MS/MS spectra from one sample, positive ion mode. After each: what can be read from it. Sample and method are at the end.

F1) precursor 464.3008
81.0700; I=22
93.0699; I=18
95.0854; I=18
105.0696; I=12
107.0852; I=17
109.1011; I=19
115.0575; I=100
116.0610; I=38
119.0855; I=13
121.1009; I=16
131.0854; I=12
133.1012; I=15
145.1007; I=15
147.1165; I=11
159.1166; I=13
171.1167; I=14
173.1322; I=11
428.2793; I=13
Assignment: Small ions: 171.1167 C13H15+, 121.1009 C9H13+, 119.0855 C9H11+, 109.1011 C8H13+, 107.0852 C8H11+, 95.0854 C7H11+, 93.0699 C7H9+, 81.0700 C6H9+. No confident formula. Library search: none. Elutes at 9.5 min.

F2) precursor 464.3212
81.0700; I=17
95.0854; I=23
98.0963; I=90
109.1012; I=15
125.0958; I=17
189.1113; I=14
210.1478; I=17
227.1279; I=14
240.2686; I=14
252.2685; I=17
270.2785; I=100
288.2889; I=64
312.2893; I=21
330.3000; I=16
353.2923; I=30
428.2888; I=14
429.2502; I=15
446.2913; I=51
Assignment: Small ions: 125.0958 C8H13O+, 109.1012 C8H13+, 98.0963 C6H12N+, 95.0854 C7H11+, 81.0700 C6H9+. No confident formula. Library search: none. Elutes at 9.1 min.

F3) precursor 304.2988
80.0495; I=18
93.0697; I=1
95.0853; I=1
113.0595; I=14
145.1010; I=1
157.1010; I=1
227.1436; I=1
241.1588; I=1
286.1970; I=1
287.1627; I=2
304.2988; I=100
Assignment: Small ions: 80.0495 C5H6N+. No confident formula. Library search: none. Elutes at 9.2 min.

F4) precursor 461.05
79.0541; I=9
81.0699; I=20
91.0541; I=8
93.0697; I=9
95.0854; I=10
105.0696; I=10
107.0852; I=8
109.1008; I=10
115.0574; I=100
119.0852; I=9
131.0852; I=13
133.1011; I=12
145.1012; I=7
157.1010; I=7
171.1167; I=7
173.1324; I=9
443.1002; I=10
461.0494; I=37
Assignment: Small ions: 173.1324 C13H17+, 131.0852 C10H11+, 119.0852 C9H11+, 109.1008 C8H13+, 105.0696 C8H9+, 95.0854 C7H11+, 81.0699 C6H9+, 79.0541 C6H7+. No confident formula. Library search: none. Elutes at 9.5 min.

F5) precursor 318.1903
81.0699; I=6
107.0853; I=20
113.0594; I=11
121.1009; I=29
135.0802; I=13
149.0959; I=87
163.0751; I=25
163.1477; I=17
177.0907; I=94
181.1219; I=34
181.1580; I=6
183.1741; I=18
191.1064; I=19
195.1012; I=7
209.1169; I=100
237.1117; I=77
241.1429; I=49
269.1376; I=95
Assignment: Small ions: 149.0959 C10H13O+, 135.0802 C9H11O+, 121.1009 C9H13+, 113.0594 C6H9O2+, 107.0853 C8H11+, 81.0699 C6H9+. No confident formula. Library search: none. Elutes at 9.4 min.

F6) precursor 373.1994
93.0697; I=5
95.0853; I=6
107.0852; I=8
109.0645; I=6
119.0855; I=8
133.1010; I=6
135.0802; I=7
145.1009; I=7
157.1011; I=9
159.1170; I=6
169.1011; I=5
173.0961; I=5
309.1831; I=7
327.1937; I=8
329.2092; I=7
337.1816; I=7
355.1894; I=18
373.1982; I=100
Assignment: Small ions: 159.1170 C12H15+, 157.1011 C12H13+, 135.0802 C9H11O+, 119.0855 C9H11+, 109.0645 C7H9O+, 107.0852 C8H11+, 95.0853 C7H11+, 93.0697 C7H9+. No confident formula. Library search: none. Elutes at 8.8 min.

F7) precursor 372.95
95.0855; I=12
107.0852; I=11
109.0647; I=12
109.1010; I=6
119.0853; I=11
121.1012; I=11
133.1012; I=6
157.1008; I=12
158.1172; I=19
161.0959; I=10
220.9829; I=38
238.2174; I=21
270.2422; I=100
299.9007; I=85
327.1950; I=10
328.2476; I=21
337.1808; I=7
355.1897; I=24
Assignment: Small ions: 158.1172 C8H16NO2+, 157.1008 C12H13+, 121.1012 C9H13+, 119.0853 C9H11+, 109.1010 C8H13+, 109.0647 C7H9O+, 107.0852 C8H11+, 95.0855 C7H11+. No confident formula. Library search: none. Elutes at 8.9 min.

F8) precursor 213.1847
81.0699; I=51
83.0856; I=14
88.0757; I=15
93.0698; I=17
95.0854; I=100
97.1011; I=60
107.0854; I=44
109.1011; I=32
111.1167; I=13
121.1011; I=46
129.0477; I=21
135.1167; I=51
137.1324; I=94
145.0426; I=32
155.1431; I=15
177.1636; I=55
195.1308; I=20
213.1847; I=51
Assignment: Small ions: 155.1431 C10H19O+, 137.1324 C10H17+, 111.1167 C8H15+, 109.1011 C8H13+, 97.1011 C7H13+, 95.0854 C7H11+, 83.0856 C6H11+, 81.0699 C6H9+. No confident formula. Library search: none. Elutes at 9.3 min.

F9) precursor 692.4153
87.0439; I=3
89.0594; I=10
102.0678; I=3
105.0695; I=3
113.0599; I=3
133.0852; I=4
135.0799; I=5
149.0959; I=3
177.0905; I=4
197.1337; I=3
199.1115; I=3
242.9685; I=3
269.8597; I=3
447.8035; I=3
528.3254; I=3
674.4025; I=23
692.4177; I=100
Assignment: Small ions: 149.0959 C10H13O+, 135.0799 C9H11O+, 113.0599 C6H9O2+, 105.0695 C8H9+, 89.0594 C4H9O2+, 87.0439 C4H7O2+. No confident formula. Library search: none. Elutes at 9.2 min.

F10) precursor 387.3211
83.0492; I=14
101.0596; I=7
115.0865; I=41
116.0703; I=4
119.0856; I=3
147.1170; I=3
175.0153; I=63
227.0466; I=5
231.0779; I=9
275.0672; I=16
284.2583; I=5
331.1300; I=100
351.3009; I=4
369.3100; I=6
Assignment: Small ions: 115.0865 C5H11N2O+, 101.0596 C5H9O2+, 83.0492 C5H7O+. No confident formula. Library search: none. Elutes at 9.5 min.

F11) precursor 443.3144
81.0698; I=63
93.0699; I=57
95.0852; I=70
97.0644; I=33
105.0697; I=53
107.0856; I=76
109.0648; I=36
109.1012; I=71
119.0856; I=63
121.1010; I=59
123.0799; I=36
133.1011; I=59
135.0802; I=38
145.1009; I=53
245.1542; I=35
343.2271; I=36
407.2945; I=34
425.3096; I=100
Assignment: Small ions: 121.1010 C9H13+, 119.0856 C9H11+, 109.1012 C8H13+, 107.0856 C8H11+, 105.0697 C8H9+, 95.0852 C7H11+, 93.0699 C7H9+, 81.0698 C6H9+. No confident formula. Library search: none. Elutes at 9.3 min.

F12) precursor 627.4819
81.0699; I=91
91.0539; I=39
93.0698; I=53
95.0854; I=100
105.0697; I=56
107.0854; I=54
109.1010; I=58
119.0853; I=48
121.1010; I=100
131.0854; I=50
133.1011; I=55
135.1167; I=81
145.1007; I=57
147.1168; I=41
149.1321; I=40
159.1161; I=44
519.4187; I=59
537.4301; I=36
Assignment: Small ions: 135.1167 C10H15+, 121.1010 C9H13+, 109.1010 C8H13+, 107.0854 C8H11+, 105.0697 C8H9+, 95.0854 C7H11+, 93.0698 C7H9+, 81.0699 C6H9+. No confident formula. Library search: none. Elutes at 9.4 min.

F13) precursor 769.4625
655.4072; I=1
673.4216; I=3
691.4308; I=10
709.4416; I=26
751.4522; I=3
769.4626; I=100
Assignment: No confident formula. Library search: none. Elutes at 9.0 min.

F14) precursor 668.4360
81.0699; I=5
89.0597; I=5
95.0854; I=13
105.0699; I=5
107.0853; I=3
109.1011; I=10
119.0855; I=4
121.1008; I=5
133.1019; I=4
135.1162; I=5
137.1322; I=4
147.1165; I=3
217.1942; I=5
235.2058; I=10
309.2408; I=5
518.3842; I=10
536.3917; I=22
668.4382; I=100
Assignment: Small ions: 135.1162 C10H15+, 121.1008 C9H13+, 119.0855 C9H11+, 109.1011 C8H13+, 105.0699 C8H9+, 95.0854 C7H11+, 89.0597 C4H9O2+, 81.0699 C6H9+. No confident formula. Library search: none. Elutes at 9.2 min.

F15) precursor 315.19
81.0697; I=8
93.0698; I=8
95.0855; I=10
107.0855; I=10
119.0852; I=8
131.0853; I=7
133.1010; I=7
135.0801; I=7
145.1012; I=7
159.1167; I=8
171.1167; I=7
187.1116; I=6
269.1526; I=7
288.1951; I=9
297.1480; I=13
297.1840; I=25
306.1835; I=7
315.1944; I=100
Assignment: Small ions: 171.1167 C13H15+, 159.1167 C12H15+, 131.0853 C10H11+, 119.0852 C9H11+, 107.0855 C8H11+, 95.0855 C7H11+, 93.0698 C7H9+, 81.0697 C6H9+. No confident formula. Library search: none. Elutes at 8.7 min.

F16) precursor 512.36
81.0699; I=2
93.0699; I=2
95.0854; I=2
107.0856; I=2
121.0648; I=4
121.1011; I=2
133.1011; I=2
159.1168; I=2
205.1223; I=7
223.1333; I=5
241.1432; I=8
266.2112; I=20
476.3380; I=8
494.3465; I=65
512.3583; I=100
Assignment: Small ions: 121.0648 C8H9O+. No confident formula. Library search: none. Elutes at 9.4 min.

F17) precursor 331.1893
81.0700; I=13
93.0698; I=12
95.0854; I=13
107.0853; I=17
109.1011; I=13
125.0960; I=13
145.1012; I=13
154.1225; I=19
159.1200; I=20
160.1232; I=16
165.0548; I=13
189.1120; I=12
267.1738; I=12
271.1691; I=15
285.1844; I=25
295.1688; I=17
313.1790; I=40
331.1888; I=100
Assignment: Small ions: 154.1225 C9H16NO+, 125.0960 C8H13O+, 109.1011 C8H13+, 107.0853 C8H11+, 95.0854 C7H11+, 93.0698 C7H9+, 81.0700 C6H9+. No confident formula. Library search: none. Elutes at 8.8 min.

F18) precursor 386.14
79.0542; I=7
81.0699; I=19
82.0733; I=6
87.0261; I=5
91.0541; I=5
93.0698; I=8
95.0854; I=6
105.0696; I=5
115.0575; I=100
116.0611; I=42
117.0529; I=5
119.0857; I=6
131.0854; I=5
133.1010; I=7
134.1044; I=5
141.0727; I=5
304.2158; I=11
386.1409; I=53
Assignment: Small ions: 119.0857 C9H11+, 95.0854 C7H11+, 93.0698 C7H9+, 91.0541 C7H7+, 81.0699 C6H9+, 79.0542 C6H7+. No confident formula. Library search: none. Elutes at 8.8 min.

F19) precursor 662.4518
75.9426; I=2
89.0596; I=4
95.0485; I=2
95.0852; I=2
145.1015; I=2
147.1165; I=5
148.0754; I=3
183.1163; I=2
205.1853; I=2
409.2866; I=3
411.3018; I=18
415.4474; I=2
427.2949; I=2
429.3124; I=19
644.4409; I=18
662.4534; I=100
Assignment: Small ions: 147.1165 C11H15+, 95.0852 C7H11+, 95.0485 C6H7O+, 89.0596 C4H9O2+. No confident formula. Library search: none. Elutes at 8.9 min.

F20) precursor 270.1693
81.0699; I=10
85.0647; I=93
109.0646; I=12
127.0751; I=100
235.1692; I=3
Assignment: Small ions: 127.0751 C7H11O2+, 109.0646 C7H9O+, 85.0647 C5H9O+, 81.0699 C6H9+. No confident formula. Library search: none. Elutes at 9.5 min.

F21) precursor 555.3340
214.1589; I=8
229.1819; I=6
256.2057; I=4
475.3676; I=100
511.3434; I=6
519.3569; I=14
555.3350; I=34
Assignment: No confident formula. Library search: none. Elutes at 9.0 min.

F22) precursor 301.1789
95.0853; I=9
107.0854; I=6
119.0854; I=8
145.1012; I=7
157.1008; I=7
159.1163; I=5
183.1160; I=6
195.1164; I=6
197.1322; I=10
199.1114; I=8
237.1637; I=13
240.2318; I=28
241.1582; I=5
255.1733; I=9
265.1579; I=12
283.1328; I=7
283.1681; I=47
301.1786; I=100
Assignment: Small ions: 159.1163 C12H15+, 157.1008 C12H13+, 119.0854 C9H11+, 107.0854 C8H11+, 95.0853 C7H11+. No confident formula. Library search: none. Elutes at 9.0 min.

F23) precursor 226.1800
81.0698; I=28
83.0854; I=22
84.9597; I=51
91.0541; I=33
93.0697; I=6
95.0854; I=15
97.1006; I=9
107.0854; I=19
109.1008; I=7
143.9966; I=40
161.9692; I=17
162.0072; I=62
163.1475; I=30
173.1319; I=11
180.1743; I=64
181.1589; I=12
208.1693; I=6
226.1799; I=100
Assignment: Small ions: 163.1475 C12H19+, 109.1008 C8H13+, 107.0854 C8H11+, 97.1006 C7H13+, 95.0854 C7H11+, 93.0697 C7H9+, 83.0854 C6H11+, 81.0698 C6H9+. No confident formula. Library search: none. Elutes at 9.0 min.

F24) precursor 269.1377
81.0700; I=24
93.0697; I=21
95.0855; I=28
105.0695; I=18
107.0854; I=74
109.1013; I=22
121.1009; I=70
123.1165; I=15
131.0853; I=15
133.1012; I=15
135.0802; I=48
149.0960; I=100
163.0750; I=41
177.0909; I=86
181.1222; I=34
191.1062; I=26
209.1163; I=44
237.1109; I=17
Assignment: Small ions: 149.0960 C10H13O+, 135.0802 C9H11O+, 121.1009 C9H13+, 109.1013 C8H13+, 107.0854 C8H11+, 95.0855 C7H11+, 93.0697 C7H9+, 81.0700 C6H9+. No confident formula. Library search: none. Elutes at 9.4 min.

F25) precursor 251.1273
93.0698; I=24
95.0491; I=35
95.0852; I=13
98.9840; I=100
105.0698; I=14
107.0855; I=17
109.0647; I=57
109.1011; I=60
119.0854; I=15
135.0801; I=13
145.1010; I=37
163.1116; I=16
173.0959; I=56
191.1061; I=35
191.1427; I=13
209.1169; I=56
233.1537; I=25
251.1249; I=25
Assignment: Small ions: 163.1116 C11H15O+, 119.0854 C9H11+, 109.1011 C8H13+, 109.0647 C7H9O+, 107.0855 C8H11+, 105.0698 C8H9+, 95.0491 C6H7O+, 93.0698 C7H9+. No confident formula. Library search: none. Elutes at 9.3 min.
